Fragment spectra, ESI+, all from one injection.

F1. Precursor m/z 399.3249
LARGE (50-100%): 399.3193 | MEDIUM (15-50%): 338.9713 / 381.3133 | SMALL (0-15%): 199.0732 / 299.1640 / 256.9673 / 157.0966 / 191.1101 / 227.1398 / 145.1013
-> Precursor loses H2O to 381.3133. Fragments with one fitting formula: 145.1013 C11H13+. Elutes at 207 s.

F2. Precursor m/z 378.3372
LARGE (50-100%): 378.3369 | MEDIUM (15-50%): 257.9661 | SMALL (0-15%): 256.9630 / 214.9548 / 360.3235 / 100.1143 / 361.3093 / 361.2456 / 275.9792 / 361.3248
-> Ion formula probably C24H44NO2+. Elutes at 212 s.

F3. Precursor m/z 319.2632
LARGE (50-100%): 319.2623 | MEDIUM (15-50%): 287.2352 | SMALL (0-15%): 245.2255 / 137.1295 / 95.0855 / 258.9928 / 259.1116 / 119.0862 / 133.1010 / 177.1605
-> The ion is C21H35O2+. Elutes at 240 s.

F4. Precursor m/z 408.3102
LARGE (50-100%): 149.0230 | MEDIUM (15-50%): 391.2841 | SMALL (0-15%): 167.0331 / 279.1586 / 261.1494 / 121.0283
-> Ion C24H42NO4+, likely [M+NH4]+ of C24H38O4; structure open. Elutes at 245 s.
Peak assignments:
149.0230 = C8H5O3+
167.0331 = C8H7O4+
279.1586 = C16H23O4+ (loss of C8H19N)
391.2841 = C24H39O4+ (loss of NH3)
Possible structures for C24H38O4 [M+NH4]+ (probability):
Bis(2-ethylhexyl) terephthalate, CCCCC(CC)COC(=O)c1ccc(C(=O)OCC(CC)CCCC)cc1, p=30%
bis(2-ethylhexyl) benzene-1,3-dicarboxylate, CCCCC(CC)COC(=O)c1cccc(C(=O)OCC(CC)CCCC)c1, p=9%
dioctyl benzene-1,4-dicarboxylate, CCCCCCCCOC(=O)c1ccc(C(=O)OCCCCCCCC)cc1, p=6%
bis(6-methylheptyl) benzene-1,3-dicarboxylate, CC(C)CCCCCOC(=O)c1cccc(C(=O)OCCCCCC(C)C)c1, p=4%
dioctyl benzene-1,3-dicarboxylate, CCCCCCCCOC(=O)c1cccc(C(=O)OCCCCCCCC)c1, p=4%
something else, p=47%

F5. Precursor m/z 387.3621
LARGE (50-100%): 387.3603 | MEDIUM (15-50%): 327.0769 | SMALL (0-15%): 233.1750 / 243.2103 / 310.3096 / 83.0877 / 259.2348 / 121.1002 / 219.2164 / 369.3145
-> Ion formula probably C27H47O+. Elutes at 257 s.

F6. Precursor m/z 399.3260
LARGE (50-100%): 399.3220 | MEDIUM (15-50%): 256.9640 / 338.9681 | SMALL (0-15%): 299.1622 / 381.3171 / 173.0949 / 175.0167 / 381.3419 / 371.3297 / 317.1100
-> Precursor loses CO to 371.3297. Elutes at 257 s.

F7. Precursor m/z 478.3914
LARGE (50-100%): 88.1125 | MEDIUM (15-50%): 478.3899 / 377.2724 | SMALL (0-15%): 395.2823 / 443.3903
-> Fragments with one fitting formula: 88.1125 C5H14N+. Candidate ion formulas, none certain: C26H56NO4S+ 0.12. Elutes at 262 s.

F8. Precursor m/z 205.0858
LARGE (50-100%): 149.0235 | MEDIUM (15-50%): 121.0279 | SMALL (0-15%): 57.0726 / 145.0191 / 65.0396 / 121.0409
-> Likely Monobutyl phthalate, CCCCOC(=O)c1ccccc1C(=O)O or a close isomer (C12H14O4, [M+H-H2O]+). Elutes at 265 s.
Peak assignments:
121.0279 = C7H5O2+ (loss of C5H8O)
149.0235 = C8H5O3+ (loss of C4H8)
Possible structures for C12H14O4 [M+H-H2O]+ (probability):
Monobutyl phthalate, CCCCOC(=O)c1ccccc1C(=O)O, p=41%
something else, p=59%

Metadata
Species: Homo sapiens
Method: QTOF positive mode
Strain: Huh7 Lok cell line
Dose: 200 uM
Genotype: empty vector
Treatment: oleic acid
Material: cells
Time: 24 h
Medium: delipidated serum DMEM
Dataset: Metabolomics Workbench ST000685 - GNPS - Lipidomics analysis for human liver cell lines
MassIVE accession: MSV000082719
